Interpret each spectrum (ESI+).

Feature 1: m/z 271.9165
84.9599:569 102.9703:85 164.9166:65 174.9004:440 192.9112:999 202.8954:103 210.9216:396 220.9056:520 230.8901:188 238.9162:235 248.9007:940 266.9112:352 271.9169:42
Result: Likely inorganic or metal-containing ion.

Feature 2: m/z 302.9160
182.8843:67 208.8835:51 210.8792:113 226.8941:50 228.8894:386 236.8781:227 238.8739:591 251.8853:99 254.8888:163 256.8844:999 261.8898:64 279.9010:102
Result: Likely inorganic or metal-containing ion.

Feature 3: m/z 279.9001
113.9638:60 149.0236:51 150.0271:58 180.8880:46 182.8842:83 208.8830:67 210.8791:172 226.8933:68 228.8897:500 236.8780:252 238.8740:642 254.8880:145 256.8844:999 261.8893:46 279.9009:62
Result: Likely inorganic or metal-containing ion.

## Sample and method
MS platform: Q Exactive
Run type: blank
Method: positive mode, no metal infusion
Project: 06102022 QE pos-mode
